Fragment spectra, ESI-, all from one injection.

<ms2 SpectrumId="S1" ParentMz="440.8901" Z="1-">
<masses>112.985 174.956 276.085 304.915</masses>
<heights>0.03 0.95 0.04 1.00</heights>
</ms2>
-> Reads as inorganic or metal-containing ion. Elutes at 420 s. Energy setting: 25.

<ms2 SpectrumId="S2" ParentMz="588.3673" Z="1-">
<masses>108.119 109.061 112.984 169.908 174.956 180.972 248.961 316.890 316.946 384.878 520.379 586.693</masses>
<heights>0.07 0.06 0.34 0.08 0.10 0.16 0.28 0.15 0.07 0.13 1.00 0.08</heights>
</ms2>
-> Tentative composition C28H56NNaO8P-. Another ion of the same compound would help confirm this. Elutes at 421 s. Energy setting: 25.

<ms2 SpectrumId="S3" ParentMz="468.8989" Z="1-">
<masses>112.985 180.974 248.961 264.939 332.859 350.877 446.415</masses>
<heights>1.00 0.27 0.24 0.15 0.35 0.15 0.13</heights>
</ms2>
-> Probably not a sample metabolite as such: salt cluster ion, C7H3O10F6Na3K-. Elutes at 421 s. Energy setting: 25.

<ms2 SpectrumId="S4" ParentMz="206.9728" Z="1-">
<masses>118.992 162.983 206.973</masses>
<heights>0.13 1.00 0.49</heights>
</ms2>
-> Reads as inorganic or metal-containing ion. A better scan would help confirm this. Elutes at 421 s. Energy setting: 25.

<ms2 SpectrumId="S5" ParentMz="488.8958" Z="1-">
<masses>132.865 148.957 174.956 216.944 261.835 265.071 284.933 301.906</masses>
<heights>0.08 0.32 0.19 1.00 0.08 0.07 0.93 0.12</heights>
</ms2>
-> Reads as inorganic or metal-containing ion. Elutes at 421 s. Energy setting: 25.

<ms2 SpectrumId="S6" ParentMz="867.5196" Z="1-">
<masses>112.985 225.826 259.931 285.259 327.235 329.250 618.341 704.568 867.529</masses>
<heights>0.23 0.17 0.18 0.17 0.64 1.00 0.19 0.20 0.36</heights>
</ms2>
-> Ion C50H76O10P-, likely [M-H]- of C50H77O10P; structure open. Elutes at 422 s. Energy setting: 25.

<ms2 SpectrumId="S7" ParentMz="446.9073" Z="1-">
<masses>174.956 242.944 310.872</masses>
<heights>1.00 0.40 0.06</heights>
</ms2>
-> Reads as inorganic or metal-containing ion. Elutes at 422 s. Energy setting: 25.

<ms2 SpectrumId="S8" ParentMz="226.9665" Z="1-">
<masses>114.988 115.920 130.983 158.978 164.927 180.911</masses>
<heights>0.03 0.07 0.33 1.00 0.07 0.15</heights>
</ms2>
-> Reads as inorganic or metal-containing ion. Elutes at 422 s. Energy setting: 25.

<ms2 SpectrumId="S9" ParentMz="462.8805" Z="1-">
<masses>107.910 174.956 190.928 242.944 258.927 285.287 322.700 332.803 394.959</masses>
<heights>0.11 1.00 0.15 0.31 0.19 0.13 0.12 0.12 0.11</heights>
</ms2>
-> Reads as inorganic or metal-containing ion. Elutes at 423 s. Energy setting: 25.

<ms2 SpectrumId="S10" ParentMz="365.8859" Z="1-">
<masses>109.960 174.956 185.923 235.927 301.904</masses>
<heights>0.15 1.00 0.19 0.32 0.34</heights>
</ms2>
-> Reads as inorganic or metal-containing ion. Elutes at 423 s. Energy setting: 25.

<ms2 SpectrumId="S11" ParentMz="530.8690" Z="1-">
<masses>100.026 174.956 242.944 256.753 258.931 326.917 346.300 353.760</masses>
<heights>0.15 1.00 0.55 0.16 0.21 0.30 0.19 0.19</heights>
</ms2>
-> Reads as inorganic or metal-containing ion. Elutes at 423 s. Energy setting: 25.

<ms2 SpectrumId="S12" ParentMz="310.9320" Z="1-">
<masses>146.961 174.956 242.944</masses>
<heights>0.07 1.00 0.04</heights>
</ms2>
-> Reads as inorganic or metal-containing ion. Elutes at 423 s. Energy setting: 25.

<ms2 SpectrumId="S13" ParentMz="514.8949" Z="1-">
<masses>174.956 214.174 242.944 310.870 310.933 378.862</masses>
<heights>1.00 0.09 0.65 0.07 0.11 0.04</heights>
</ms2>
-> Reads as inorganic or metal-containing ion. Elutes at 423 s. Energy setting: 25.

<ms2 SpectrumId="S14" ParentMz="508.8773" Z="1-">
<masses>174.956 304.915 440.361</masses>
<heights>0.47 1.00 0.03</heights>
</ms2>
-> Reads as inorganic or metal-containing ion. Elutes at 423 s. Energy setting: 25.

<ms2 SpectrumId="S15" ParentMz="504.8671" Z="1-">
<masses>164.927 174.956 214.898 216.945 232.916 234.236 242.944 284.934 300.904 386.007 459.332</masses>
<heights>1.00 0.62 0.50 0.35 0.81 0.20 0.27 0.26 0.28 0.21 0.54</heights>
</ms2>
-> Reads as inorganic or metal-containing ion. Elutes at 424 s. Energy setting: 25.

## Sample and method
Organism: Homo sapiens
MS platform: ABI Sciex 6600 TripleTOF
Material: Cultured cells
Genotype: circLARP2 knockout
Strain: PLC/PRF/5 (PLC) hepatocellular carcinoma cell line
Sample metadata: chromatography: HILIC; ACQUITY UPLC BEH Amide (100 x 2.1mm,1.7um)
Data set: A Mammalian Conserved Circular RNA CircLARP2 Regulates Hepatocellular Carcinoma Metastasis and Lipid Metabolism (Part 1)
